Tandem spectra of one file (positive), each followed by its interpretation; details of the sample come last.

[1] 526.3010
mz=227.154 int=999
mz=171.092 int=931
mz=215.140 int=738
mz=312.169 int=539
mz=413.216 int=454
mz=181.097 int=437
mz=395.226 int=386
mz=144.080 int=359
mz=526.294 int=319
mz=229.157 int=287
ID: No annotation. RT = 252 s

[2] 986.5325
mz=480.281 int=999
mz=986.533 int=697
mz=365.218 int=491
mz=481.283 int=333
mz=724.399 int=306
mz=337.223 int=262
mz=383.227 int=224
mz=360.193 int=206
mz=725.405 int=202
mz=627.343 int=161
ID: Tentatively CCC(C)C(NC(=O)C1CCCN1C(=O)CNC(=O)C1CCCN1C(=O)C(Cc1ccccc1)NC(=O)C1CCCN1C(=O)C(Cc1ccc(O)cc1)NC(=O)C(N)C(C)C)C(=O)N1CCCC1C(=O)O or a related isomer (C51H71N9O11, [M+H]+). Class: Carboxylic acids and derivatives. RT = 252 s.
Structure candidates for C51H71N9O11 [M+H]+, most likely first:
- 0.52 CCC(C)C(NC(=O)C1CCCN1C(=O)CNC(=O)C1CCCN1C(=O)C(Cc1ccccc1)NC(=O)C1CCCN1C(=O)C(Cc1ccc(O)cc1)NC(=O)C(N)C(C)C)C(=O)N1CCCC1C(=O)O
- 0.03 CC(C)CC(NC(=O)C1CCCN1C(=O)CNC(=O)C1CCCN1C(=O)C(Cc1ccccc1)NC(=O)C1CCCN1C(=O)C(Cc1ccc(O)cc1)NC(=O)C(N)C(C)C)C(=O)N1CCCC1C(=O)O (in silico)
- 0.45 other

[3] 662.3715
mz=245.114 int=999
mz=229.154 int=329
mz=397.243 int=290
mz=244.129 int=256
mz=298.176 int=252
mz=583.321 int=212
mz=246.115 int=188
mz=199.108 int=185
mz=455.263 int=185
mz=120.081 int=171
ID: No annotation. RT = 254 s

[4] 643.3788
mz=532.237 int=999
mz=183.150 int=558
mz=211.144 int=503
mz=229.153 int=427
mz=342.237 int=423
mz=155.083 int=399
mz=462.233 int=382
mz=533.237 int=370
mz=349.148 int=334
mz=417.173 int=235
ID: Likely formula C33H50N6O7 ([M+H]+, ion C33H51N6O7+). A better scan would help confirm this. RT = 254 s.
Annotated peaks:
- 155.083 C7H11N2O2+
- 183.150 C10H19N2O+
- 211.144 C11H19N2O2+
- 229.153 C11H21N2O3+
- 417.173 C20H25N4O6+
- 462.233 C22H32N5O6+

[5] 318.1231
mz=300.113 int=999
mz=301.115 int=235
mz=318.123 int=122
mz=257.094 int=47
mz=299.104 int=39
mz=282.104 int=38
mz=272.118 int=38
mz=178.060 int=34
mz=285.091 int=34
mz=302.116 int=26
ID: Tentative composition C19H16N3O2+. RT = 255 s.
Annotated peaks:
- 300.113 C19H14N3O+ (H2O lost)
- 318.123 C19H16N3O2+ (precursor)

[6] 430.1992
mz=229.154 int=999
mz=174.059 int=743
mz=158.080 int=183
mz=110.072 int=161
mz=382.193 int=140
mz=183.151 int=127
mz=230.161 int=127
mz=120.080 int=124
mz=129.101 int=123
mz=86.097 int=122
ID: Tentative composition C19H32N3O6S+. Class: Carboxylic acids and derivatives. A better scan would help confirm this. RT = 255 s.
Annotated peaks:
- 86.097 C5H12N+
- 110.072 C5H8N3+
- 120.080 C8H10N+
- 129.101 C6H13N2O+
- 158.080 C7H12NO3+
- 174.059 C7H12NO2S+
- 183.151 C10H19N2O+
- 229.154 C11H21N2O3+

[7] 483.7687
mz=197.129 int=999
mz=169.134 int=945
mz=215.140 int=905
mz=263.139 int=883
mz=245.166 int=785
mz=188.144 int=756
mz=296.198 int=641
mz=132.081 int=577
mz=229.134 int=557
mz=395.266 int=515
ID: Not annotated. RT = 257 s

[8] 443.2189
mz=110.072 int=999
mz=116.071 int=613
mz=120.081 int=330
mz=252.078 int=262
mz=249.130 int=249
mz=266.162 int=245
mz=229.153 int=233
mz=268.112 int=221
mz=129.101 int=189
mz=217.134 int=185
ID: Fragments with one fitting formula: 116.071 C5H10NO2+. Formula candidates: C24H31N2O6+ 0.13. RT = 257 s

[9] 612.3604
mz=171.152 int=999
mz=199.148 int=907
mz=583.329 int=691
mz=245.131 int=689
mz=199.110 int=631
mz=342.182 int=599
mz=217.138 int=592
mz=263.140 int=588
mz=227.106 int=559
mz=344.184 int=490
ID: Not annotated. RT = 259 s

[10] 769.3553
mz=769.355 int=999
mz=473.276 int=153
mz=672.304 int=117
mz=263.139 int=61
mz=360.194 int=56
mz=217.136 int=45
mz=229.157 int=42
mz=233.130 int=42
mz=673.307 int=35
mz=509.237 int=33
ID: Likely formula C39H50N6O9 ([M+Na]+, ion C39H50N6NaO9+). Another ion of the same compound would help confirm this. RT = 262 s

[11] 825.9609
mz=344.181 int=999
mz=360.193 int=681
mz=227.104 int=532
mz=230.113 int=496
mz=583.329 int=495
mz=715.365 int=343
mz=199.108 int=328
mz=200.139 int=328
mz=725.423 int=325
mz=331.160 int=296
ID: Unassigned. RT = 263 s

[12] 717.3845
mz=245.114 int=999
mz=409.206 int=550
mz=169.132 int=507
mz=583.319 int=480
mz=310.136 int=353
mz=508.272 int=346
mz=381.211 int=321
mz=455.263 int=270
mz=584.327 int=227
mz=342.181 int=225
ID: No confident match or formula. RT = 267 s

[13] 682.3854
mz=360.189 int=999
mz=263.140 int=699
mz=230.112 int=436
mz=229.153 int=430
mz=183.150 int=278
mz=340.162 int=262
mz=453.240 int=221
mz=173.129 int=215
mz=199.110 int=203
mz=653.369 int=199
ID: Unassigned. RT = 267 s

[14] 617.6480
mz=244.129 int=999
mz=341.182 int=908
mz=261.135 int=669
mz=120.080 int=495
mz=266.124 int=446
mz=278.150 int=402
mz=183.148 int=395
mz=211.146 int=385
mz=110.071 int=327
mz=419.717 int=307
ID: Unknown. RT = 268 s

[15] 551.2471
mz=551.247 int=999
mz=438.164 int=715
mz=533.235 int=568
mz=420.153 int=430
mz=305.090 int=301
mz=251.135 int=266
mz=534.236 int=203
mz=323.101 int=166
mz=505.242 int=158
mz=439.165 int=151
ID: Likely formula C27H36N4O7 ([M+Na]+, ion C27H36N4NaO7+). A better scan would help confirm this. RT = 270 s.
Annotated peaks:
- 505.242 C26H34N4NaO5+ (CH2O2 lost)
- 533.235 C27H34N4NaO6+ (H2O lost)
- 551.247 C27H36N4NaO7+ (precursor)

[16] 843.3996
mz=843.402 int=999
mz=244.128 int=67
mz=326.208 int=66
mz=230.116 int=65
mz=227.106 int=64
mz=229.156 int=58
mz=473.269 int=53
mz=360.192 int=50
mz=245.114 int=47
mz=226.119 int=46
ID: Likely formula C41H56N8O10 ([M+Na]+, ion C41H56N8NaO10+). Another ion of the same compound would help confirm this. RT = 272 s

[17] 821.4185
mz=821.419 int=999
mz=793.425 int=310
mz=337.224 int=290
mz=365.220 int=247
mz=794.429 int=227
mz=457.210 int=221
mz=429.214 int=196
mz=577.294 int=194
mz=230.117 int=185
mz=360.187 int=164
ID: Likely formula C41H56N8O10 ([M+H]+, ion C41H57N8O10+). RT = 273 s.
Annotated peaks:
- 793.425 C40H57N8O9+ (CO lost)
- 821.419 C41H57N8O10+ (precursor)

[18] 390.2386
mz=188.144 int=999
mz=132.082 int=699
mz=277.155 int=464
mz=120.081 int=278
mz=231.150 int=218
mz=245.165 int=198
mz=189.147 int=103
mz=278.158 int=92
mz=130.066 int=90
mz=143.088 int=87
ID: Tentative composition C21H32N3O4+. RT = 274 s.
Annotated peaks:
- 120.081 C8H10N+
- 130.066 C9H8N+
- 132.082 C9H10N+
- 143.088 C11H11+
- 188.144 C13H18N+
- 231.150 C14H19N2O+
- 245.165 C15H21N2O+
- 277.155 C15H21N2O3+

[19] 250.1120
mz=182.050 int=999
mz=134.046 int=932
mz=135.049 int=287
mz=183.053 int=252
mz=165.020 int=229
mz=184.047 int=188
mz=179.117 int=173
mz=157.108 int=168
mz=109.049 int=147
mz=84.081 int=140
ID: Likely formula C11H15N5S ([M+H]+, ion C11H16N5S+). A better scan would help confirm this. RT = 279 s.
Annotated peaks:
- 84.081 C5H10N+
- 109.049 C4H5N4+
- 134.046 C5H4N5+
- 182.050 C6H8N5S+ (C5H8 lost)

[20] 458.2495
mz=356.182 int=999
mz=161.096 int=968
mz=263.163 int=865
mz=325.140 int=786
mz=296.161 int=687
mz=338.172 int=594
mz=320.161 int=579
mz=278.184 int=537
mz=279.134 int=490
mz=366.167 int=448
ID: Likely formula C26H35NO6 ([M+H]+, ion C26H36NO6+). RT = 282 s.
Annotated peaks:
- 161.096 C11H13O+
- 263.163 C16H23O3+
- 325.140 C20H21O4+

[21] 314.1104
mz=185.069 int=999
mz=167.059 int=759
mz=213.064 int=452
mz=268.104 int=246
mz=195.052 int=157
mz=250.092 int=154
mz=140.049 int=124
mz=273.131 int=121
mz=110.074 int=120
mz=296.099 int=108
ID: [M+H]+ of C16H15N3O4; best candidate, uncertain: CC(O)C(NC(=O)c1cc2c(cn1)[nH]c1ccccc12)C(=O)O. RT = 283 s.
Structure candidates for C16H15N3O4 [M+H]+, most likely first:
- 0.56 CC(O)C(NC(=O)c1cc2c(cn1)[nH]c1ccccc12)C(=O)O
- 0.04 CC(O)C(NC(=O)c1nccc2c1[nH]c1ccccc12)C(=O)O (in silico)
- 0.40 other
Annotated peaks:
- 140.049 C10H6N+
- 167.059 C11H7N2+
- 213.064 C12H9N2O2+

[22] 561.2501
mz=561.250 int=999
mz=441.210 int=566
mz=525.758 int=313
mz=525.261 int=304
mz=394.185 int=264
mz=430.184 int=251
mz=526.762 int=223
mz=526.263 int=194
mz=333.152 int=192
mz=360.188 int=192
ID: Unknown. RT = 285 s

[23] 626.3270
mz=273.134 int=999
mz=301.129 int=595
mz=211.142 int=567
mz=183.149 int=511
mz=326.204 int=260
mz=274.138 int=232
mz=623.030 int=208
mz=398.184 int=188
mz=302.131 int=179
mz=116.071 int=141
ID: Likely formula C31H43N7O7 ([M+H]+, ion C31H44N7O7+). RT = 286 s.
Annotated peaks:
- 116.071 C5H10NO2+
- 183.149 C10H19N2O+
- 398.184 C20H24N5O4+

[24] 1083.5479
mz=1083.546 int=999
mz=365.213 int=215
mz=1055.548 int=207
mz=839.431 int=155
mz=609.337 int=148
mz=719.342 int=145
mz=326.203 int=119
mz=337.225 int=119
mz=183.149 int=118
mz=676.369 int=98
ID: Losses from the precursor: CO to 1055.548. RT = 287 s

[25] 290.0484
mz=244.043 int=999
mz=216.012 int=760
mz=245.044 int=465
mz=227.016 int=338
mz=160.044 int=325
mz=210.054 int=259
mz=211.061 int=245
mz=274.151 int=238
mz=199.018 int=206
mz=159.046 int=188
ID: The ion is C14H12NO4S+. A better scan would help confirm this. RT = 288 s

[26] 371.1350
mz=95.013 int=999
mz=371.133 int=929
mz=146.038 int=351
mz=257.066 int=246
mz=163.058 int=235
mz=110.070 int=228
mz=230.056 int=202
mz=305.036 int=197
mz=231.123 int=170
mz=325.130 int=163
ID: Losses from the precursor: CH2O2 to 325.130. Formula candidates: C18H19N4O5+ 0.21. RT = 289 s

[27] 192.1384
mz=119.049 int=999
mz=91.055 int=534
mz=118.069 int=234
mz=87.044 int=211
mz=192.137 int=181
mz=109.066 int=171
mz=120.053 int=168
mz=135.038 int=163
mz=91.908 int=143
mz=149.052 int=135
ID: [M+H]+ of C12H17NO; best candidate, uncertain: DEET, CCN(CC)C(=O)c1cccc(C)c1. RT = 290 s

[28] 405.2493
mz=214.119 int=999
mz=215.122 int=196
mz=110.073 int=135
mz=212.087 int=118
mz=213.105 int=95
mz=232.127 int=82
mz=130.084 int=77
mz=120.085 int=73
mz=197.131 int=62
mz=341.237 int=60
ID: [2M+Na]+ of C12H17NO, probably DEET, CCN(CC)C(=O)c1cccc(C)c1. Class: Benzene and substituted derivatives. Another ion of the same compound would help confirm this. RT = 294 s.
Annotated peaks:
- 214.119 C12H17NNaO+

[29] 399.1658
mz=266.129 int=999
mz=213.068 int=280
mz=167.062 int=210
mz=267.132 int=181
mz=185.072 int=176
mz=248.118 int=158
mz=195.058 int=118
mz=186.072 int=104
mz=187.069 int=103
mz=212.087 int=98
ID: Likely formula C20H22N4O5 ([M+H]+, ion C20H23N4O5+). A better scan would help confirm this. RT = 301 s.
Structure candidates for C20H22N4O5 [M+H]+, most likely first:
- 0.18 CC(C)C(NC(=O)c1cc2c(cn1)[nH]c1ccccc12)C(=O)NC(CO)C(=O)O (in silico)
- 0.82 other
Annotated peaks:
- 167.062 C11H7N2+
- 185.072 C11H9N2O+
- 187.069 C7H11N2O4+
- 195.058 C12H7N2O+
- 248.118 C16H14N3+
- 266.129 C16H16N3O+

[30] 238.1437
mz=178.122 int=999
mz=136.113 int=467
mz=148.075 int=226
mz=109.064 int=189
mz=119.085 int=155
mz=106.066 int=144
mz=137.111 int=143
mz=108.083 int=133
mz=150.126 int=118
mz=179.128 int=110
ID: Tentative composition C13H20NO3+. RT = 306 s.
Annotated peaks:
- 106.066 C7H8N+
- 109.064 C7H9O+
- 119.085 C9H11+
- 136.113 C9H14N+
- 148.075 C9H10NO+ (C4H10O2 lost)
- 150.126 C10H16N+ (C3H4O3 lost)
- 178.122 C11H16NO+ (C2H4O2 lost)

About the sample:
Source given for the study: environmental samples
MS platform: maXis
Preparation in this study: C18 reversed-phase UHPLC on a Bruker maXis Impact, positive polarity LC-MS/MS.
Setting: cave
Material: bacterial isolate
Data set: Cave Bacteria Metabolic Profiling
Accession: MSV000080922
